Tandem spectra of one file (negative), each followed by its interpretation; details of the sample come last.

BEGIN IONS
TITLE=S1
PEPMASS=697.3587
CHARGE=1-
59.013 316 C2H3O2-
78.958 503 O3P-
96.968 114 H2O4P-
115.039 868 C5H7O3-
116.927 70
143.070 58 C7H11O3-
152.994 273 C3H6O5P-
223.000 62 C6H8O7P-
241.011 337 C6H10O8P-
255.232 101 C16H31O2-
283.262 999 C18H35O2-
284.267 103
419.254 42 C21H40O6P-
697.355 49 C32H58O14P- precursor
END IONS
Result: A weak lead: PI 23:1;O, C32H59O14P, [M-H]-.

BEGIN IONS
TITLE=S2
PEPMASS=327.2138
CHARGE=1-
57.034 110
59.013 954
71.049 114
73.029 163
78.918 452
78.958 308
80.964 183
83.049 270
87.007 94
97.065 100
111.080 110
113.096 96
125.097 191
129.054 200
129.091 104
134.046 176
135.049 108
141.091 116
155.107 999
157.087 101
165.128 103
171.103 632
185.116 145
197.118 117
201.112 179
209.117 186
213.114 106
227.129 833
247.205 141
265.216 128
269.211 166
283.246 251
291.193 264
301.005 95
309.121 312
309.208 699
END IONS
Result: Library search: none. Formula: undetermined. Small ions: 129.091 C7H13O2-, 125.097 C8H13O-, 87.007 C3H3O3-, 73.029 C3H5O2-, 57.034 C3H5O-.

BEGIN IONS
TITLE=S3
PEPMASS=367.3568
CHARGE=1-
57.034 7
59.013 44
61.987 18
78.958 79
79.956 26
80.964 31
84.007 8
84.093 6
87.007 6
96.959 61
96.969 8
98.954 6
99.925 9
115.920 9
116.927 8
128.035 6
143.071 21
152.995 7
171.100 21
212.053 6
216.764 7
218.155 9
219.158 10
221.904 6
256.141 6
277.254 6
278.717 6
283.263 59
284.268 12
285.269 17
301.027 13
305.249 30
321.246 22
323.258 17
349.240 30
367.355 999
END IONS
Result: Ion formula probably C24H47O2-.

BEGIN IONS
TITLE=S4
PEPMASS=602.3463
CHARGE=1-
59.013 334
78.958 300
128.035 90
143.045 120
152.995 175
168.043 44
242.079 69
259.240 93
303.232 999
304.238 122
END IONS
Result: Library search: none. Formula: undetermined. Small ions: 143.045 C5H7N2O3-, 128.035 C5H6NO3-, 59.013 C2H3O2-.

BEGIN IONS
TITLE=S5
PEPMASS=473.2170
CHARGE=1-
59.013 999 C2H3O2-
78.958 42
END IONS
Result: Ion formula probably C26H33O8-. This scan alone may not settle the call.
Structure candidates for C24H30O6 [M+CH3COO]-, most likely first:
- CC(=O)OCC(=O)C1(O)C(C)CC2C3CCC4=CC(=O)C=CC4(C)C3C(=O)CC21C 0.11
- none of these 0.89

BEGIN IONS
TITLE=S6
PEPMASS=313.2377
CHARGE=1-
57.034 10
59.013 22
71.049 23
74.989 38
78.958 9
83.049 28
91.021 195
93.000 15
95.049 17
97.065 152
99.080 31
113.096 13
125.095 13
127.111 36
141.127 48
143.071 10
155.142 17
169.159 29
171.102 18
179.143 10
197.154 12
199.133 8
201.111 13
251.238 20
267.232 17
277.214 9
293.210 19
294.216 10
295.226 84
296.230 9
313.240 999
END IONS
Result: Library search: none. Formula: undetermined. Losses from the precursor: H2O to 295.226. Small ions: 169.159 C11H21O-, 143.071 C7H11O3-, 95.049 C6H7O-, 83.049 C5H7O-, 59.013 C2H3O2-, 57.034 C3H5O-.

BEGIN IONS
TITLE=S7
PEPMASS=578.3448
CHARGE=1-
59.013 136 C2H3O2-
78.958 108 O3P-
152.995 41 C3H6O5P-
279.232 999 C18H31O2-
280.236 112
303.232 89 C20H31O2-
END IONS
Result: Probably LPC 18:2, C26H50NO7P, as [M+CH3COO]-.

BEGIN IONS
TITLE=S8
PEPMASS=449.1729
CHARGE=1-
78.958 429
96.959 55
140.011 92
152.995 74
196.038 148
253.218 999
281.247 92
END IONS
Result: Ion formula probably C24H30ClO6-. Another ion of the same compound would help confirm this.

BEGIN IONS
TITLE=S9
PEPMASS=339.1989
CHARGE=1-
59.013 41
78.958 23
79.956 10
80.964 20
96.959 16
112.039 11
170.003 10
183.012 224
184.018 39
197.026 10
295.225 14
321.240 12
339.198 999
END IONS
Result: Likely formula C19H32O3S ([M-H]-, ion C19H31O3S-).

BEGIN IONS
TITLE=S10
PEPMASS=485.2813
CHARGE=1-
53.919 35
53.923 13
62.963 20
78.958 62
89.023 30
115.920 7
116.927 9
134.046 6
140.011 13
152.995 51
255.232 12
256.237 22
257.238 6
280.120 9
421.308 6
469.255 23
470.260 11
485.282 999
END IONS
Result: Ion formula probably C29H42O4P-.

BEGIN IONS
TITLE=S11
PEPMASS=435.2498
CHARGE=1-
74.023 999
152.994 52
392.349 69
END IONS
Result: The ion is C21H40O7P-. This scan alone may not settle the call. Much of the strong signal is not assigned to this ion.

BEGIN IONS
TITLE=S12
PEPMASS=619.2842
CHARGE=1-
59.013 77 C2H3O2-
74.024 71
78.958 997 O3P-
83.049 45
96.959 60
96.968 349 H2O4P-
128.035 186
143.045 191
152.995 999 C3H6O5P-
171.103 47
210.087 51
223.001 49
241.012 484
255.232 67 C16H31O2-
272.089 63
281.246 43 C18H33O2-
303.232 579
304.237 68
315.046 130 C9H16O10P-
619.287 73 C29H48O12P- precursor
END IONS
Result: Likely formula C29H49O12P ([M-H]-, ion C29H48O12P-). Likely class: Glycerophospholipids.

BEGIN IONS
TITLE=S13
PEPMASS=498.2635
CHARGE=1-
61.987 999
78.958 118 O3P-
140.011 44 C2H7NO4P-
152.994 86 C3H6O5P-
269.249 45
301.218 77
END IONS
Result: The ion is C25H41NO7P-. Likely class: Glycerophospholipids. This scan alone may not settle the call.

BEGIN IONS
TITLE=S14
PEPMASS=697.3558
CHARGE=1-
59.013 399 C2H3O2-
78.958 494 O3P-
96.968 128 H2O4P-
115.039 999 C5H7O3-
116.927 51
143.071 94 C7H11O3-
152.994 308 C3H6O5P-
223.002 59
241.011 401
255.231 119 C16H31O2-
256.233 47
281.246 50 C18H33O2-
283.262 663 C18H35O2-
284.269 59
END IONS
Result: A weak lead: PI 23:1;O, C32H59O14P, [M-H]-.

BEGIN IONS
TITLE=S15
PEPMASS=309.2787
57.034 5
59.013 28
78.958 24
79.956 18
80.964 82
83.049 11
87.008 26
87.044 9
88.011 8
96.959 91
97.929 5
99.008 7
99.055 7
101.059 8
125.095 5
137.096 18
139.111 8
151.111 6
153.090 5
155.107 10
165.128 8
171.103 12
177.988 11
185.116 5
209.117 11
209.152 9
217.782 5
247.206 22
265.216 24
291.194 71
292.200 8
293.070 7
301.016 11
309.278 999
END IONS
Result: Likely formula C20H38O2 ([M-H]-, ion C20H37O2-).

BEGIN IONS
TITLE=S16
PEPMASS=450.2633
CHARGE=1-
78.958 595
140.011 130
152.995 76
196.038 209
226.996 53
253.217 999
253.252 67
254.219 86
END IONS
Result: The ion is C21H41NO7P-.

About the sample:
Source given for the study: Rattus norvegicus
Acquired on: Thermo Q Exactive HF-X Orbitrap
Preparation in this study: Cells washed with PBS, quenched in methanol, extracted with methanol:water 4:1 by freeze-thaw, reconstituted in methanol:water 7:3. HSS T3 reversed-phase UPLC, Q Exactive HF-X, positive and negative ESI, full scan m/z 75-1000 with data-dependent MS2.
Method: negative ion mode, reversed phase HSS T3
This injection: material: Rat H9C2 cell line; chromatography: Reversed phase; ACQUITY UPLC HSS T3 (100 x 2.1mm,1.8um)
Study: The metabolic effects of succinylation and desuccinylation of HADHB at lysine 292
